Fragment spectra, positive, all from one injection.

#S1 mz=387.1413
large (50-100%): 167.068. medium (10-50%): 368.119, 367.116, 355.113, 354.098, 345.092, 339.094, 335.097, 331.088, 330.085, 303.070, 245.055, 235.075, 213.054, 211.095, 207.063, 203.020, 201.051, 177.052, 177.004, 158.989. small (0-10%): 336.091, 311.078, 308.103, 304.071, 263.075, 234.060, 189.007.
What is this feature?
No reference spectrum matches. Formula: undetermined. Mass differences fit CH4O to 355.113, C3H6 to 345.092. Observed at 206 s.

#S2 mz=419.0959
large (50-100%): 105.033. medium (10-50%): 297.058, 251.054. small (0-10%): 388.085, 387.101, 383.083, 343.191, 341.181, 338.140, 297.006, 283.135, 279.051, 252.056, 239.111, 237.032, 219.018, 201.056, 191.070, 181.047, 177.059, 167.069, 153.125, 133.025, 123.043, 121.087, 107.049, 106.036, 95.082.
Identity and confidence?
Tentative composition C20H19O10+. This scan alone may not settle the call. Estimated probability 0.83. Observed at 208 s.
Assigned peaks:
- 105.033 = C7H5O+
- 107.049 = C7H7O+
- 167.069 = C9H11O3+
- 191.070 = C11H11O3+
- 201.056 = C12H9O3+
- 251.054 = C12H11O6+ (loss of C8H8O4)
- 279.051 = C13H11O7+ (loss of C7H8O3)
- 297.058 = C13H13O8+ (loss of C7H6O2)

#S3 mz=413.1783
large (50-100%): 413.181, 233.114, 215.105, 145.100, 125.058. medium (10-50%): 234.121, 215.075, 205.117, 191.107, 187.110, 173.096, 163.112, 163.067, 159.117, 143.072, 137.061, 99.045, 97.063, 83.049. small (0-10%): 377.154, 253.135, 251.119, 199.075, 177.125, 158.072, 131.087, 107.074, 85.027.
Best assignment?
Ion formula C20H29O9+; adduct and structure open. This scan alone may not settle the call. Estimated probability 0.93. Observed at 209 s.
Assigned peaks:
- 83.049 = C5H7O+
- 85.027 = C4H5O2+
- 97.063 = C6H9O+
- 99.045 = C5H7O2+
- 125.058 = C7H9O2+
- 145.100 = C11H13+
- 159.117 = C12H15+
- 163.112 = C11H15O+
- 173.096 = C12H13O+
- 187.110 = C13H15O+
- 191.107 = C12H15O2+
- 199.075 = C13H11O2+
- 215.075 = C6H15O8+ (loss of C14H14O)
- 215.105 = C14H15O2+ (loss of C6H14O7)
- 413.181 = C20H29O9+ (precursor)

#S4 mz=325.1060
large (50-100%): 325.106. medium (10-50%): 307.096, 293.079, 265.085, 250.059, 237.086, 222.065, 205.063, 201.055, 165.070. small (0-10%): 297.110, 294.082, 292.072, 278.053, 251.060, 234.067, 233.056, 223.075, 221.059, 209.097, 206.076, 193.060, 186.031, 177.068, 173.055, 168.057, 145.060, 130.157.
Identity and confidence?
C19H17O5+; most likely C19H16O5 as [M+H]+. No structure assigned. Estimated probability 0.83. Observed at 211 s.
Assigned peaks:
- 165.070 = C13H9+ (loss of C6H8O5)
- 177.068 = C14H9+ (loss of C5H8O5)
- 201.055 = C12H9O3+ (loss of C7H8O2)
- 205.063 = C15H9O+ (loss of C4H8O4)
- 209.097 = C15H13O+ (loss of C4H4O4)
- 221.059 = C15H9O2+ (loss of C4H8O3)
- 223.075 = C15H11O2+ (loss of C4H6O3)
- 265.085 = C17H13O3+ (loss of C2H4O2)
- 293.079 = C18H13O4+ (loss of CH4O)
- 297.110 = C18H17O4+ (loss of CO)
- 307.096 = C19H15O4+ (loss of H2O)
- 325.106 = C19H17O5+ (precursor)

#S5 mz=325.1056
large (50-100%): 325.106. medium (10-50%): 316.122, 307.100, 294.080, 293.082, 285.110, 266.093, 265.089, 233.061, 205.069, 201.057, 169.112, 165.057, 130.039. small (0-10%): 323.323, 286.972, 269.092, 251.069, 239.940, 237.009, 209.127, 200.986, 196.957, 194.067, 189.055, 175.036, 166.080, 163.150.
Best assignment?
Ion formula C19H17O5+; adduct and structure open. This scan alone may not settle the call. Observed at 212 s.

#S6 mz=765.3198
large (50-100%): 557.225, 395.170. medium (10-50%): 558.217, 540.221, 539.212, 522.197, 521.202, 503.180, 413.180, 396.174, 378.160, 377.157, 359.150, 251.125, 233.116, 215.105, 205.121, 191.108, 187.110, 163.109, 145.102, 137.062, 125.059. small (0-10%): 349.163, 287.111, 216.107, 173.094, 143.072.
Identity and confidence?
Tentative composition C34H53O19+. Estimated probability 0.79. Observed at 216 s.
Assigned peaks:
- 125.059 = C7H9O2+
- 145.102 = C11H13+
- 187.110 = C13H15O+
- 191.108 = C12H15O2+
- 205.121 = C13H17O2+
- 215.105 = C14H15O2+
- 233.116 = C14H17O3+
- 251.125 = C14H19O4+
- 287.111 = C13H19O7+
- 349.163 = C19H25O6+
- 359.150 = C20H23O6+
- 377.157 = C20H25O7+
- 395.170 = C20H27O8+
- 413.180 = C20H29O9+
- 539.212 = C26H35O12+

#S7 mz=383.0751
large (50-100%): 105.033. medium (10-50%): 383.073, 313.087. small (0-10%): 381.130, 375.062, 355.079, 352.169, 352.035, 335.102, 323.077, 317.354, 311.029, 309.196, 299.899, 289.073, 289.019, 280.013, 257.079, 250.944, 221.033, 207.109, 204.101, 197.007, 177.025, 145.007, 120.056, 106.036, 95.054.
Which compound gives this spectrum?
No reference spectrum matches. Tentative formulas, best first: C18H15ClF3N2O2+ 0.61; C17H15F3N2O3P+ 0.39. If right, neutral C18H14ClF3N2O2, [M+H]+. Assuming C18H15ClF3N2O2+: fragment formulas: 355.079 C17H15ClF3N2O+, 335.102 C17H14F3N2O2+, 313.087 C18H15ClFN2+, 289.019 C14H7ClFN2O2+, 280.013 C14H6ClF3N+, 120.056 C5H11ClN+, 105.033 C7H5O+. Observed at 217 s.

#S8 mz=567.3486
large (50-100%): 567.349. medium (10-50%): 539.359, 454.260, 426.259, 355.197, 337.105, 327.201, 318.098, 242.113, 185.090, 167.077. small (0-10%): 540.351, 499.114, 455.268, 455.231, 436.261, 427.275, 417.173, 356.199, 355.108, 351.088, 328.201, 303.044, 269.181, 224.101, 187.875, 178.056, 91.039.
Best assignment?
C27H47N6O7+; most likely C27H46N6O7 as [M+H]+. No structure assigned. Estimated probability 0.75. Observed at 224 s.
Ranked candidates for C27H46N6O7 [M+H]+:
- 38% Cyclo(glycylleucylvalylleucylprolylseryl), CC(C)CC1N=C(O)C(C(C)C)N=C(O)C(CC(C)C)N=C(O)CN=C(O)C(CO)N=C(O)C2CCCN2C1=O
- 62% something else
Assigned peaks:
- 91.039 = C3H7O3+
- 242.113 = C10H16N3O4+
- 269.181 = C9H25N4O5+
- 337.105 = C15H17N2O7+
- 355.197 = C16H27N4O5+
- 426.259 = C21H36N3O6+ (loss of C6H11N3O)
- 436.261 = C26H34N3O3+ (loss of CH13N3O4)
- 455.268 = C25H35N4O4+ (loss of C2H12N2O3)
- 567.349 = C27H47N6O7+ (precursor)

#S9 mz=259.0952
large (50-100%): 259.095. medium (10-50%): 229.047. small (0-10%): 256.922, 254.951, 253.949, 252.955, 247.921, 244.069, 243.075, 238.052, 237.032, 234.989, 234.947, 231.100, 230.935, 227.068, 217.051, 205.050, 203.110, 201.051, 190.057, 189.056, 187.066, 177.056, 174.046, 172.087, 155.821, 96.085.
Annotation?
Tentative composition C15H15O4+. Estimated probability 0.87. Observed at 225 s.
Ranked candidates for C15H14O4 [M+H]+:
- 10% 5-Methoxyseselin, COc1cc2c(c3oc(=O)ccc13)C=CC(C)(C)O2
- 90% something else
Assigned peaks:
- 177.056 = C10H9O3+ (loss of C5H6O)
- 189.056 = C11H9O3+ (loss of C4H6O)
- 205.050 = C11H9O4+ (loss of C4H6)
- 217.051 = C12H9O4+ (loss of C3H6)
- 227.068 = C14H11O3+ (loss of CH4O)
- 229.047 = C13H9O4+ (loss of C2H6)
- 231.100 = C14H15O3+ (loss of CO)
- 259.095 = C15H15O4+ (precursor)

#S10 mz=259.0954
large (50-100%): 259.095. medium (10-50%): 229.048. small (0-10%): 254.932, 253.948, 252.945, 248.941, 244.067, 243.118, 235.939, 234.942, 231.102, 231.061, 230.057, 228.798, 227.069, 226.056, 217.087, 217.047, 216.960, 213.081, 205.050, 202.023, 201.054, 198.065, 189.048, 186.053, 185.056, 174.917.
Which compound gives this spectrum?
Tentative composition C15H15O4+. Estimated probability 0.87. Observed at 226 s.
Ranked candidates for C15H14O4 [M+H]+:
- 10% 5-Methoxyseselin, COc1cc2c(c3oc(=O)ccc13)C=CC(C)(C)O2
- 8% 4-methoxy-8,8-dimethylpyrano[2,3-f]chromen-2-one, COc1cc(=O)oc2c3c(ccc12)OC(C)(C)C=C3
- 4% Alloxanthoxyletin, COc1cc2oc(=O)ccc2c2c1C=CC(C)(C)O2
- 78% something else
Assigned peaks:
- 201.054 = C12H9O3+ (loss of C3H6O)
- 205.050 = C11H9O4+ (loss of C4H6)
- 217.087 = C13H13O3+ (loss of C2H2O)
- 227.069 = C14H11O3+ (loss of CH4O)
- 229.048 = C13H9O4+ (loss of C2H6)
- 231.102 = C14H15O3+ (loss of CO)
- 259.095 = C15H15O4+ (precursor)

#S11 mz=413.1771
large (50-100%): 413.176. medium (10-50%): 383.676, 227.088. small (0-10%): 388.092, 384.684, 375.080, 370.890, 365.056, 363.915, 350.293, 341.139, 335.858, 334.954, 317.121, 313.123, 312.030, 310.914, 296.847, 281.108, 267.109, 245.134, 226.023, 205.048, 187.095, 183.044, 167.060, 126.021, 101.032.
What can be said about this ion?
Tentative composition C20H29O9+. This scan alone may not settle the call. Observed at 231 s.

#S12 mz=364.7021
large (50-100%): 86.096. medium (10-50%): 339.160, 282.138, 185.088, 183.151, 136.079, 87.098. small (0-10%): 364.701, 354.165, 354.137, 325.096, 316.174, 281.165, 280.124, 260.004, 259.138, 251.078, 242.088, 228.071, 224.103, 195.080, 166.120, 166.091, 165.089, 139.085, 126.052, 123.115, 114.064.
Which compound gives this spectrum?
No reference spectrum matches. Formula: undetermined. By mass alone: 86.096 C5H12N+. Often a marker: 86.096 (leucine or isoleucine immonium); isomers are possible. Observed at 234 s.

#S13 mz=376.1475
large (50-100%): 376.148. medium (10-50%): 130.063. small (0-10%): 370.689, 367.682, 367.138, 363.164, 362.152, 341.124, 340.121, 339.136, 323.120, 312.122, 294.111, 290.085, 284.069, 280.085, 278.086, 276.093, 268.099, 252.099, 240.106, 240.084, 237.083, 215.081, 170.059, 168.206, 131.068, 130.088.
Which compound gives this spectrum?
C18H22N3O6+; most likely C18H21N3O6 as [M+H]+. No structure assigned. This scan alone may not settle the call. Estimated probability 0.74. Observed at 234 s.
Ranked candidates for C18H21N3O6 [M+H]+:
- 8% CC(NC(=O)CCC(NC(=O)Cc1c[nH]c2ccccc12)C(=O)O)C(=O)O (in silico)
- 3% CCOC(=O)C(NC(=O)C(Cc1c[nH]c2ccccc12)=NO)C(=O)OCC
- 89% something else
Assigned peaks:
- 170.059 = C11H8NO+
- 215.081 = C12H11N2O2+ (loss of C6H11NO4)
- 376.148 = C18H22N3O6+ (precursor)

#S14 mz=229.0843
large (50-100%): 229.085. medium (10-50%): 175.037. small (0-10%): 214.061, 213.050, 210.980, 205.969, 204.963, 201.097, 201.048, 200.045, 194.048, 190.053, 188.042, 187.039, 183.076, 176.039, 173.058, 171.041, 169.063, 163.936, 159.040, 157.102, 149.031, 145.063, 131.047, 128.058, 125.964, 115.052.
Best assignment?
Tentative composition C14H13O3+. Observed at 236 s.

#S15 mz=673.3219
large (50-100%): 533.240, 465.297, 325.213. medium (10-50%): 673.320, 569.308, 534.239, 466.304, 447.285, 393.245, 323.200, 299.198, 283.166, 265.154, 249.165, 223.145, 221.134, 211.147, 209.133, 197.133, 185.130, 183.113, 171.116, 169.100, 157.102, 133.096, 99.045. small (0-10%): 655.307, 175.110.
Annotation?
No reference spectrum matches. Formula: undetermined. By mass alone: 157.102 C12H13+, 133.096 C5H13N2O2+, 99.045 C5H7O2+. Observed at 237 s.

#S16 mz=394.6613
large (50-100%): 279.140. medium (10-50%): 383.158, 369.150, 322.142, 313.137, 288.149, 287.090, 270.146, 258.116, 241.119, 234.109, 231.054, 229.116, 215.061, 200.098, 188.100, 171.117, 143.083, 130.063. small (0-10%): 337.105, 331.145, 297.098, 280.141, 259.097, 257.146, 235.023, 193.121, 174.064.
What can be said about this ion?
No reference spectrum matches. Formula: undetermined. By mass alone: 171.117 C13H15+. Observed at 237 s.

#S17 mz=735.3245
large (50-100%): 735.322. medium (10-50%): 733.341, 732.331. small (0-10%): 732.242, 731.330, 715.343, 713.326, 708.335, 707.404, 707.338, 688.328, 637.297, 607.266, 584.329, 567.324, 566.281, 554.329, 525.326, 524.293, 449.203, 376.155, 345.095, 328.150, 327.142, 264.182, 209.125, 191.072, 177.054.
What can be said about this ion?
Tentative composition C37H44N8NaO7+. This scan alone may not settle the call. Observed at 237 s.

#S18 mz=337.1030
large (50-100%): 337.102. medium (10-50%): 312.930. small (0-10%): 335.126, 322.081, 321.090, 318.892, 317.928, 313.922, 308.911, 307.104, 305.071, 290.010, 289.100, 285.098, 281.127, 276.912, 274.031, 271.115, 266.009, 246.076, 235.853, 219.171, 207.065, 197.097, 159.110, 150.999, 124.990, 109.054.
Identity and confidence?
Tentative composition C18H18NaO5+. Another ion of the same compound would help confirm this. Observed at 241 s.

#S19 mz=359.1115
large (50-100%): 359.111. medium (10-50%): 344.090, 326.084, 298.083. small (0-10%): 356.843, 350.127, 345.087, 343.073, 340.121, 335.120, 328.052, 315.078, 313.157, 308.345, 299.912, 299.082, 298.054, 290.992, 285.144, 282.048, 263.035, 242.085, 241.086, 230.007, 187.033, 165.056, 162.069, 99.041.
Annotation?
Tentative composition C19H19O7+. Observed at 243 s.

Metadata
Sample origin: Citrus sinensis
MS platform: maXis 4G
Preparation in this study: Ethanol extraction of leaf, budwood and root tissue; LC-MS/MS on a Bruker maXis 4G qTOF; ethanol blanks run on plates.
Disease rating: 3
Material: Budwood
Setting: orchard grove
Genotype: rootstock Cleopatra Mandarin
Extract: ethanol
Strain: Temple scion
Project: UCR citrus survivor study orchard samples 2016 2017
